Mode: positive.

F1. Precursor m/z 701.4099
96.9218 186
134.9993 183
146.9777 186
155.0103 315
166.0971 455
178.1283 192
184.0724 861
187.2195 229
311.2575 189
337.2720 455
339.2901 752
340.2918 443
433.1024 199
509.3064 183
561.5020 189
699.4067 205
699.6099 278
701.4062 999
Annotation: Formula: undetermined. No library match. It comes off at 683 s.

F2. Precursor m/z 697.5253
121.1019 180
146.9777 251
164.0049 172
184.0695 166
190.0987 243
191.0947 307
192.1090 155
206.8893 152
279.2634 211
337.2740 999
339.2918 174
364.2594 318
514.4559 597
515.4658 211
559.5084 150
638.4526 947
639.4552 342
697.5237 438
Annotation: Tentatively the lipid SM 34:4;O2 (C39H73N2O6P, [M+H]+). This scan alone may not settle the call. Estimated probability 0.67. It comes off at 789 s.
Peak formulas, by exact mass: 697.5237 C39H74N2O6P+ (precursor); 638.4526 C36H65NO6P+ loss of C3H9N; 364.2594 C18H39NO4P+; 121.1019 C9H13+

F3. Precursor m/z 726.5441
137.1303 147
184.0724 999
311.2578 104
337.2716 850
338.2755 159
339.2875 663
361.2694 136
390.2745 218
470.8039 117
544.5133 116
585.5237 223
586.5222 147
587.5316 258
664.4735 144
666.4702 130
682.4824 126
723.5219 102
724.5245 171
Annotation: Best ion formula, uncertain: C41H77NO7P+. This scan alone may not settle the call. Estimated probability 0.75. It comes off at 798 s.
Peak formulas, by exact mass: 682.4824 C38H69NO7P+ loss of C3H8; 585.5237 C39H69O3+ loss of C2H8NO4P; 390.2745 C20H41NO4P+; 339.2875 C21H39O3+; 337.2716 C21H37O3+; 311.2578 C19H35O3+

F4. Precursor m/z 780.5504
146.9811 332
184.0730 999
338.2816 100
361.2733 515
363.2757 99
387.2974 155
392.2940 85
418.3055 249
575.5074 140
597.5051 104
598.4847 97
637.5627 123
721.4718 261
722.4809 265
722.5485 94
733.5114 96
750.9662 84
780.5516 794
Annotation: C44H79NO8P+; most likely C44H78NO8P as [M+H]+. No structure assigned. Likely class: Glycerophospholipids. Estimated probability 0.75. It comes off at 788 s.
Peak formulas, by exact mass: 780.5516 C44H79NO8P+ (precursor); 733.5114 C43H74O7P+ loss of CH5NO; 722.4809 C41H71O8P+•; 418.3055 C22H45NO4P+; 392.2940 C27H38NO+; 361.2733 C23H37O3+

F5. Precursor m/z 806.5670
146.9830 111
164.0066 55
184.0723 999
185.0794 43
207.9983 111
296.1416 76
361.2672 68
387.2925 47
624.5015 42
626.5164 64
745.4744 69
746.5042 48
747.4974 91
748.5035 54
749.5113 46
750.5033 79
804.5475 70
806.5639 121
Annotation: C46H81NO8P+; most likely C46H80NO8P as [M+H]+. No structure assigned. Likely class: Glycerophospholipids. Estimated probability 0.82. It comes off at 791 s.
Peak formulas, by exact mass: 806.5639 C46H81NO8P+ (precursor); 750.5033 C42H73NO8P+ loss of C4H8; 749.5113 C43H74O8P+ loss of C3H7N; 747.4974 C43H72O8P+ loss of C3H9N; 746.5042 C43H73NO7P+ loss of C3H8O; 207.9983 C5H7NO6P+; 185.0794 C9H13O4+; 146.9830 C4H4O4P+

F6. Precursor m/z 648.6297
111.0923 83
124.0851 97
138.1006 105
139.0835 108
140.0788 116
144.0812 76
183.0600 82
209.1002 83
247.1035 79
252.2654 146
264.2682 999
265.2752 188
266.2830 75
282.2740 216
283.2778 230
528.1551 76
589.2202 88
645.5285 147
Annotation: C42H82NO3+; most likely C42H81NO3 as [M+H]+. No structure assigned. This scan alone may not settle the call. Estimated probability 0.86. It comes off at 785 s.
Peak formulas, by exact mass: 266.2830 C18H36N+; 264.2682 C18H34N+; 144.0812 C10H10N+

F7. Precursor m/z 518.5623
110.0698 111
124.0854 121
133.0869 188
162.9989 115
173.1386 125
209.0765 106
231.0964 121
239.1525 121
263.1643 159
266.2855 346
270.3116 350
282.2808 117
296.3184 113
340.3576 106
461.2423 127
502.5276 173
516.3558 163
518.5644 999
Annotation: Best ion formula, uncertain: C36H72N+. Some main peaks are unassigned, so the spectrum may be mixed. It comes off at 722 s.

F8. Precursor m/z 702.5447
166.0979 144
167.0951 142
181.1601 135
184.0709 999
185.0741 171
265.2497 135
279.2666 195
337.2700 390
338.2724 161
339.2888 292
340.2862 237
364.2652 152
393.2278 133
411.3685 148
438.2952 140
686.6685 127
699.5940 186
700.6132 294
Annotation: Formula: undetermined. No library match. It comes off at 716 s.

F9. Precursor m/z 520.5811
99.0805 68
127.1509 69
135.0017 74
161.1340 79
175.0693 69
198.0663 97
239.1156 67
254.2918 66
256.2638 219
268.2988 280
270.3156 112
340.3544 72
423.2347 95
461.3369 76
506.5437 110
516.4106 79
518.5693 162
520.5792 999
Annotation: By mass alone: 99.0805 C6H11O+. Formula: undetermined. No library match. It comes off at 756 s.

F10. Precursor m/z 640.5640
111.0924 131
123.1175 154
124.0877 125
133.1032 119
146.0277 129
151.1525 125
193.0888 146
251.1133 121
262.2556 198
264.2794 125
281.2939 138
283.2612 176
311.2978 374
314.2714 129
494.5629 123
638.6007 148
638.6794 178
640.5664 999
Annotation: By mass alone: 123.1175 C9H15+, 111.0924 C6H11N2+. Formula: undetermined. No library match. It comes off at 746 s.

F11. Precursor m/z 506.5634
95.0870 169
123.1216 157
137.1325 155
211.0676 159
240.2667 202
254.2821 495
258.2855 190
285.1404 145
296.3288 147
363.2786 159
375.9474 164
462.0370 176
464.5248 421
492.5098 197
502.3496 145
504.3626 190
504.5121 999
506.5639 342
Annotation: Best ion formula, uncertain: C35H72N+. Some main peaks are unassigned, so the spectrum may be mixed. It comes off at 731 s.

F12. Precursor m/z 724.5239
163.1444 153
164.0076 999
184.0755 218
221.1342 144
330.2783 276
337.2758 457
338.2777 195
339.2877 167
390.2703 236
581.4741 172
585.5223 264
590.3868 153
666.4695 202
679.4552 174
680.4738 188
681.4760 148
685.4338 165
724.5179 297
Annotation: Best ion formula, uncertain: C41H75NO7P+. This scan alone may not settle the call. It comes off at 780 s.

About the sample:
Source: Homo sapiens
Mass spectrometer: maXis
Run details: treatment: uncultured sputum; clinical group: cystic fibrosis; material: cystic fibrosis sputum
Project: WinCF pH Experiment Dec 2015
Repository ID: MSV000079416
